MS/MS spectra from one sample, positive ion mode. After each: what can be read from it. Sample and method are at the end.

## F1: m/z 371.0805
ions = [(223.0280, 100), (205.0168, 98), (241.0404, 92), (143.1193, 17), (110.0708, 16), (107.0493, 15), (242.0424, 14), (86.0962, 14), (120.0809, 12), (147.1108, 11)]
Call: Reads as metal adduct ion. A better scan would help confirm this. RT = 183 s

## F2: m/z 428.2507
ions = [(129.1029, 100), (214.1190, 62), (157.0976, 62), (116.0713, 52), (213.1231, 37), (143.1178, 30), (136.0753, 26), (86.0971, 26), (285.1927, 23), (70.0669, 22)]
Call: Tentative composition C19H34N5O6+. RT = 180 s.
Assigned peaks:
  86.0971 C5H12N+
  116.0713 C5H10NO2+
  129.1029 C6H13N2O+
  136.0753 C8H10NO+
  143.1178 C7H15N2O+
  157.0976 C7H13N2O2+
  213.1231 C10H17N2O3+
  214.1190 C9H16N3O3+
  285.1927 C13H25N4O3+

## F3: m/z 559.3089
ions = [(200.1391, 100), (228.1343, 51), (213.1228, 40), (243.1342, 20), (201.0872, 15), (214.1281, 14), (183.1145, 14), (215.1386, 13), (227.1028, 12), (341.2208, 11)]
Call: C24H43N6O9+; most likely C24H42N6O9 as [M+H]+. No structure assigned. RT = 196 s.
Assigned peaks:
  200.1391 C9H18N3O2+
  201.0872 C8H13N2O4+
  213.1228 C10H17N2O3+
  215.1386 C10H19N2O3+
  227.1028 C10H15N2O4+
  228.1343 C10H18N3O3+
  243.1342 C11H19N2O4+
  341.2208 C18H31NO5+•

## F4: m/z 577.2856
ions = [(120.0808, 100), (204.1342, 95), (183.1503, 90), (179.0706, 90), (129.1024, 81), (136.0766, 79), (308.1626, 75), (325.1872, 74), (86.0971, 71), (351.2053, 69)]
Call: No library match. Formula: undetermined. Low-mass fragments fit 129.1024 C6H13N2O+, 120.0808 C8H10N+. Possible markers: 120.0808 (phenylalanine immonium). RT = 186 s

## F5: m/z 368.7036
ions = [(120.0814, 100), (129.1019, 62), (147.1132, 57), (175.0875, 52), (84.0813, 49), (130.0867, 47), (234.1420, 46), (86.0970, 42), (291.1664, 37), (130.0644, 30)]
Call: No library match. Formula: undetermined. Low-mass fragments fit 147.1132 C6H15N2O2+, 130.0867 C6H12NO2+, 129.1019 C6H13N2O+, 120.0814 C8H10N+, 86.0970 C5H12N+, 84.0813 C5H10N+. Possible markers: 120.0814 (phenylalanine immonium), 86.0970 (leucine or isoleucine immonium), 84.0813 (lysine or pipecolate immonium). RT = 178 s

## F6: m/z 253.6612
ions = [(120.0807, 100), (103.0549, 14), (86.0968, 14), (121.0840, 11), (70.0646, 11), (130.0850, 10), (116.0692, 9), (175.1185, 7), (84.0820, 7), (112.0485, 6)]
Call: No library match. Formula: undetermined. RT = 178 s

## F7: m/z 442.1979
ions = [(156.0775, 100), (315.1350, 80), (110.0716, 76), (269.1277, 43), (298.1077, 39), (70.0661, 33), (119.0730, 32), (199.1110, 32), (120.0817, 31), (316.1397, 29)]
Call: C23H28N3O6+; most likely C23H27N3O6 as [M+H]+. No structure assigned. Class: Carboxylic acids and derivatives. A better scan would help confirm this. RT = 178 s.
Assigned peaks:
  70.0661 C4H8N+
  110.0716 C5H8N3+
  119.0730 C8H9N+•
  120.0817 C8H10N+
  156.0775 C6H10N3O2+
  199.1110 C14H15O+
  269.1277 C16H17N2O2+
  298.1077 C17H16NO4+
  315.1350 C17H19N2O4+
Possible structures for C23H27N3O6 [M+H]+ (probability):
  CC(C)C1NC(=O)C(N)Cc2ccc(O)c(c2)Oc2ccc(cc2)CC(C(=O)O)NC1=O (in silico), p=0.14
  not listed, p=0.86

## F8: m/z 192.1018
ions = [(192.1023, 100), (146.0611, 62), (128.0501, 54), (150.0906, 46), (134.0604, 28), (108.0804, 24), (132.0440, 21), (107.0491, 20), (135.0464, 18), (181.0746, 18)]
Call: Ion formula C11H14NO2+; adduct and structure open. A better scan would help confirm this. RT = 182 s.
Assigned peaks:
  107.0491 C7H7O+ (C4H7NO lost)
  108.0804 C7H10N+ (C4H4O2 lost)
  128.0501 C9H6N+ (C2H8O2 lost)
  132.0440 C8H6NO+ (C3H8O lost)
  134.0604 C8H8NO+ (C3H6O lost)
  150.0906 C9H12NO+ (C2H2O lost)
  192.1023 C11H14NO2+ precursor

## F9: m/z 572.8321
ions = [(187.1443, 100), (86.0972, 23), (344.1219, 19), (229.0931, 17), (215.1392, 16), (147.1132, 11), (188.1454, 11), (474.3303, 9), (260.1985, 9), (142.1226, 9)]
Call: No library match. Formula: undetermined. Low-mass fragments fit 147.1132 C6H15N2O2+, 142.1226 C8H16NO+. RT = 215 s

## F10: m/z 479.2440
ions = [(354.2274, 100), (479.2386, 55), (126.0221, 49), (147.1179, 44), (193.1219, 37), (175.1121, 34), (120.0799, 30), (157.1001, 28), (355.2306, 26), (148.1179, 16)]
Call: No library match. Formula: undetermined. RT = 218 s

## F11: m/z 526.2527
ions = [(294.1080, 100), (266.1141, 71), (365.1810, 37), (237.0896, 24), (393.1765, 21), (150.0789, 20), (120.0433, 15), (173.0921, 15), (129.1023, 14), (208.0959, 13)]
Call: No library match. Formula: undetermined. Low-mass fragments fit 173.0921 C7H13N2O3+, 129.1023 C6H13N2O+. RT = 175 s

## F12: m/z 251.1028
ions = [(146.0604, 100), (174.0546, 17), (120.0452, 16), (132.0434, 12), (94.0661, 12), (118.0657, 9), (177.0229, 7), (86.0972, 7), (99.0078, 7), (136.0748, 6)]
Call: Likely 2-acetamido-4-(2-aminophenyl)-4-oxobutanoic acid, CC(=O)NC(CC(=O)c1ccccc1N)C(=O)O (C12H14N2O4, [M+H]+). Class: Organooxygen compounds. RT = 188 s.
Assigned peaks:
  94.0661 C6H8N+
  99.0078 C4H3O3+
  118.0657 C8H8N+
  120.0452 C7H6NO+
  146.0604 C9H8NO+
  174.0546 C10H8NO2+ (C2H7NO2 lost)
Possible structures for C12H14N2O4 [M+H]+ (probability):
  2-acetamido-4-(2-aminophenyl)-4-oxobutanoic acid, CC(=O)NC(CC(=O)c1ccccc1N)C(=O)O, p=0.83
  not listed, p=0.17

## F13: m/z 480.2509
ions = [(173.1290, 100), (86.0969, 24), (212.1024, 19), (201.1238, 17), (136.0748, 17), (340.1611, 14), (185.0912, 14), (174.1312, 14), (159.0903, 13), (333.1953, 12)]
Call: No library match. Formula: undetermined. Low-mass fragments fit 173.1290 C8H17N2O2+, 86.0969 C5H12N+. Possible markers: 86.0969 (leucine or isoleucine immonium). RT = 184 s

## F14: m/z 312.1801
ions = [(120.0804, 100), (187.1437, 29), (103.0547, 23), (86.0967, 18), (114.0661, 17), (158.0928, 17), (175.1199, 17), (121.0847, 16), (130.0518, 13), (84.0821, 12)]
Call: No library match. Tentative formulas, best first: C16H26NO5+, score 0.29. Low-mass fragments fit 120.0804 C8H10N+, 114.0661 C4H8N3O+, 103.0547 C8H7+, 86.0967 C5H12N+. Possible markers: 120.0804 (phenylalanine immonium), 86.0967 (leucine or isoleucine immonium). RT = 178 s

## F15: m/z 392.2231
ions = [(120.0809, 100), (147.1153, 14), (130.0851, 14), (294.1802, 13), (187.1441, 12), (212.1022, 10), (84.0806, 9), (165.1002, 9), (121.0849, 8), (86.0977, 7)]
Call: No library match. Formula: undetermined. Low-mass fragments fit 120.0809 C8H10N+, 84.0806 C5H10N+. Possible markers: 120.0809 (phenylalanine immonium). RT = 210 s

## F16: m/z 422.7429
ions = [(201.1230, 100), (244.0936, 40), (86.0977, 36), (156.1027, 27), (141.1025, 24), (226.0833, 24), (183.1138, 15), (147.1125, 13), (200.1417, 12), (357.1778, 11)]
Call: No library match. Formula: undetermined. Low-mass fragments fit 147.1125 C6H15N2O2+, 141.1025 C7H13N2O+. RT = 211 s

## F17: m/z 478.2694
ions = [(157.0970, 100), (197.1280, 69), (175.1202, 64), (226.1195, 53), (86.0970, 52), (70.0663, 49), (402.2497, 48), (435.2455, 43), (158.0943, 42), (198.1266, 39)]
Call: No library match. Formula: undetermined. Low-mass fragments fit 157.0970 C7H13N2O2+, 86.0970 C5H12N+. Possible markers: 86.0970 (leucine or isoleucine immonium). RT = 182 s

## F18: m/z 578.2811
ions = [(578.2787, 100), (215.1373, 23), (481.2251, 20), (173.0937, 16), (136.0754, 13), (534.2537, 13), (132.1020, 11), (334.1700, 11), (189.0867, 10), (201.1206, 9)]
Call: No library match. Formula: undetermined. Low-mass fragments fit 136.0754 C8H10NO+, 132.1020 C6H14NO2+. Possible markers: 136.0754 (tyrosine immonium). RT = 202 s

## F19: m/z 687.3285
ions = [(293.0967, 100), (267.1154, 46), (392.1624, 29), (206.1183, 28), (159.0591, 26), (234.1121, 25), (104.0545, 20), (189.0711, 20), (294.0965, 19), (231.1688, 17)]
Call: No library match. Formula: undetermined. RT = 207 s

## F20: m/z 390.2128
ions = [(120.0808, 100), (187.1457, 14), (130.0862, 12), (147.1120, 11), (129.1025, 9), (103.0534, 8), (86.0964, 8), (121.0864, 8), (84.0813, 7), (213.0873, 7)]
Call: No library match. Tentative formulas, best first: C18H32NO8+, score 0.44. Low-mass fragments fit 130.0862 C6H12NO2+, 129.1025 C6H13N2O+, 120.0808 C8H10N+, 86.0964 C5H12N+, 84.0813 C5H10N+. Possible markers: 120.0808 (phenylalanine immonium). RT = 214 s

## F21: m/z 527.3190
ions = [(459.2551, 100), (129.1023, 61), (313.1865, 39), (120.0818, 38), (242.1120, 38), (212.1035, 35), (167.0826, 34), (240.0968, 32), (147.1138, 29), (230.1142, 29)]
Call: C24H43N6O7+; most likely C24H42N6O7 as [M+H]+. No structure assigned. A better scan would help confirm this. RT = 195 s.
Assigned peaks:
  120.0818 C8H10N+
  129.1023 C6H13N2O+
  147.1138 C6H15N2O2+
  167.0826 C8H11N2O2+
  212.1035 C9H14N3O3+
  230.1142 C9H16N3O4+
  240.0968 C8H12N6O3+•
  313.1865 C14H25N4O4+
  459.2551 C19H35N6O7+ (C5H8 lost)
Possible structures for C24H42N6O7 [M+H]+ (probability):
  CC(C)C(NC(=O)CN)C(=O)NCC(=O)NC(C(=O)NC(C(=O)N1CCCC1C(=O)O)C(C)C)C(C)C (in silico), p=0.12
  not listed, p=0.88

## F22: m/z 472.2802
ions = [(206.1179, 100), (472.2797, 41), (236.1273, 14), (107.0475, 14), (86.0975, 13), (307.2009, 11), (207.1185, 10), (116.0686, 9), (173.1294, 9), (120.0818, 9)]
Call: C26H38N3O5+; most likely C26H37N3O5 as [M+H]+. No structure assigned. Class: Phenols. RT = 202 s.
Assigned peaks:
  107.0475 C5H5N3+•
  120.0818 C8H10N+
  173.1294 C8H17N2O2+
  206.1179 C12H16NO2+
  236.1273 C13H18NO3+
  307.2009 C17H27N2O3+
  472.2797 C26H38N3O5+ precursor
Possible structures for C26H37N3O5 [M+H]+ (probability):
  COc1cc(CCC(=O)NCCCCNCCCNC(=O)CCc2ccc(O)cc2)ccc1O (in silico), p=0.17
  COc1cc(CCC(=O)NCCCCNCCCNC(=O)CCc2cccc(O)c2)ccc1O (in silico), p=0.03
  not listed, p=0.80

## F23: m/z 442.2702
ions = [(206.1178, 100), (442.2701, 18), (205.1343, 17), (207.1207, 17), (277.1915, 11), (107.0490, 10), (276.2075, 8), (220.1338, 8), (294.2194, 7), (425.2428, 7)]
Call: C25H36N3O4+; most likely C25H35N3O4 as [M+H]+. No structure assigned. Class: Phenols. RT = 197 s.
Assigned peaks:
  107.0490 C7H7O+
  205.1343 C12H17N2O+
  206.1178 C12H16NO2+
  220.1338 C13H18NO2+
  276.2075 C16H26N3O+
  277.1915 C16H25N2O2+
  425.2428 C25H33N2O4+ (NH3 lost)
  442.2701 C25H36N3O4+ precursor
Possible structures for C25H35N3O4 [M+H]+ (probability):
  NCCCCN(CCCNC(=O)CCc1ccc(O)cc1)C(=O)CCc1ccc(O)cc1 (in silico), p=0.11
  O=C(CCc1ccc(O)cc1)NCCCCNCCCNC(=O)CCc1ccc(O)cc1 (in silico), p=0.05
  not listed, p=0.84

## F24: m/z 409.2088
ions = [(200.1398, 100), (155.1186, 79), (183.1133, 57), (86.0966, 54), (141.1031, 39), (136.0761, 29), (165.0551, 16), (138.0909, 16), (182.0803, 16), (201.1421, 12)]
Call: [M+H]+ of C19H28N4O6; a weak lead is Asn-Leu-Tyr, CC(C)CC(NC(=O)C(N)CC(N)=O)C(=O)NC(Cc1ccc(O)cc1)C(=O)O or something close to it. RT = 176 s.
Assigned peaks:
  86.0966 C5H12N+
  136.0761 C8H10NO+
  138.0909 C8H12NO+
  141.1031 C7H13N2O+
  155.1186 C8H15N2O+
  165.0551 C9H9O3+
  183.1133 C9H15N2O2+
  200.1398 C9H18N3O2+
Possible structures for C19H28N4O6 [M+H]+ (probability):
  Asn-Leu-Tyr, CC(C)CC(NC(=O)C(N)CC(N)=O)C(=O)NC(Cc1ccc(O)cc1)C(=O)O, p=0.42
  Asn-Ile-Tyr, CCC(C)C(NC(=O)C(N)CC(N)=O)C(=O)NC(Cc1ccc(O)cc1)C(=O)O, p=0.10
  not listed, p=0.48

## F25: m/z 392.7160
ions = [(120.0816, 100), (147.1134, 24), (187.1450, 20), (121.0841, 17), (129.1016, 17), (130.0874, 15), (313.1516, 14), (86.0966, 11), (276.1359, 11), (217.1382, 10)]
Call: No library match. Formula: undetermined. Low-mass fragments fit 147.1134 C6H15N2O2+, 86.0966 C5H12N+. RT = 215 s

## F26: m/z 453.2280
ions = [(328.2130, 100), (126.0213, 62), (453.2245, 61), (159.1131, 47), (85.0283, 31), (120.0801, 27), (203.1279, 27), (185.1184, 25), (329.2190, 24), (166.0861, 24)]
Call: C19H37N2O8S+; most likely C19H36N2O8S as [M+H]+. No structure assigned. RT = 192 s.
Assigned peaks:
  85.0283 C4H5O2+
  120.0801 C8H10N+
  159.1131 C7H15N2O2+
  166.0861 C9H12NO2+
  203.1279 C10H19O4+
  328.2130 C17H30NO5+
  453.2245 C19H37N2O8S+ precursor
Possible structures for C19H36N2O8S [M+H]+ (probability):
  C[N+](C)(C)CC(CC(=O)[O-])OC(=O)CCCCCCCCC(=O)NCCS(=O)(=O)O (in silico), p=0.21
  not listed, p=0.79

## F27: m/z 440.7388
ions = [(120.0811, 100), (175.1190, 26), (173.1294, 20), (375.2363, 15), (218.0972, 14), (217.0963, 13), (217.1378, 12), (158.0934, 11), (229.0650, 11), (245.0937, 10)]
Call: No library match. Formula: undetermined. Low-mass fragments fit 120.0811 C8H10N+. Possible markers: 120.0811 (phenylalanine immonium). RT = 213 s

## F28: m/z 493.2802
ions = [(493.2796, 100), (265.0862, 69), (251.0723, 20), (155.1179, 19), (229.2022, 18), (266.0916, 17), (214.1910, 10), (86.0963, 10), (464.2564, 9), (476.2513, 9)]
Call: [M+H]+ of C28H36N4O4; a weak lead is O=C1CC2NCCCNCCCCN(CCCN1)C(=O)C1c3c(cccc32)OC1c1ccc(O)cc1 or something close to it. RT = 193 s.
Assigned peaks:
  86.0963 C5H12N+
  155.1179 C8H15N2O+
  214.1910 C11H24N3O+
  229.2022 C11H25N4O+
  265.0862 C17H13O3+
  493.2796 C28H37N4O4+ precursor
Possible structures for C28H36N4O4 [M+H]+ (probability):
  O=C1C2c3cc(ccc3OC2c2ccc(O)cc2)C2CC(O)=NCCCN1CCCCNCCCN2, p=0.27
  O=C1CC2NCCCNCCCCN(CCCN1)C(=O)C=Cc1ccc(O)c(c1)Oc1ccc2cc1, p=0.15
  O=C1CC2NCCCNCCCCN(CCCN1)C(=O)C1c3c(cccc32)OC1c1ccc(O)cc1, p=0.14
  not listed, p=0.44

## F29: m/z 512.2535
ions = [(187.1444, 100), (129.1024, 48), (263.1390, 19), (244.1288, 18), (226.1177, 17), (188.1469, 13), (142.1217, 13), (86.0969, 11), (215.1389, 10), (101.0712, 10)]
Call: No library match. Tentative formulas, best first: C23H38N5O6S+, score 0.08. Low-mass fragments fit 129.1024 C6H13N2O+, 101.0712 C4H9N2O+, 86.0969 C5H12N+. RT = 186 s

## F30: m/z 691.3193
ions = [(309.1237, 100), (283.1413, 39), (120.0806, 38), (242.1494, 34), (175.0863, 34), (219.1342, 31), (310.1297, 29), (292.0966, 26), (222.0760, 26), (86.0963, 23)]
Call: Tentative composition C33H47N4O12+. A better scan would help confirm this. RT = 200 s.
Assigned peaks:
  86.0963 C5H12N+
  120.0806 C8H10N+
  175.0863 C10H11N2O+
  219.1342 C9H19N2O4+
  222.0760 C11H12NO4+
  242.1494 C11H20N3O3+
  283.1413 C14H21NO5+•
  292.0966 C18H14NO3+
  309.1237 C18H17N2O3+

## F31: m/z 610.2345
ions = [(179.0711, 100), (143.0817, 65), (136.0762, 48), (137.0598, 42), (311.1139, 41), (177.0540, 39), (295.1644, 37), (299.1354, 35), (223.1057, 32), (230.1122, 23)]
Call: Tentative composition C25H40NO16+. RT = 188 s

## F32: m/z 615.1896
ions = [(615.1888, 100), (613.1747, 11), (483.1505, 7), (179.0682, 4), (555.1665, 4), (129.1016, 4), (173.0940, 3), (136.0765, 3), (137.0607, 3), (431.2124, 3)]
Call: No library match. Formula: undetermined. RT = 187 s

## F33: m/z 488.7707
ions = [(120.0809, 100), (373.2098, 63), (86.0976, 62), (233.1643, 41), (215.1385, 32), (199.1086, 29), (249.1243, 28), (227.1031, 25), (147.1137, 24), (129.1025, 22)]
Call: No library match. Formula: undetermined. Low-mass fragments fit 129.1025 C6H13N2O+, 120.0809 C8H10N+. Possible markers: 120.0809 (phenylalanine immonium). RT = 210 s

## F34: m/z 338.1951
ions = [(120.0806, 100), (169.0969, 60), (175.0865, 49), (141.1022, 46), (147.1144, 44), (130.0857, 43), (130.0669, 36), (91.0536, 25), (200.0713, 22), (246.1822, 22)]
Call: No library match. Formula: undetermined. Low-mass fragments fit 141.1022 C7H13N2O+, 120.0806 C8H10N+. Possible markers: 120.0806 (phenylalanine immonium). RT = 181 s

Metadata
Organism: Acinonyx jubatus
Mass spectrometer: maXis
Sample: material: feces; time: DAY 19; method: C18 positive ESI maXis; health: healthy
Data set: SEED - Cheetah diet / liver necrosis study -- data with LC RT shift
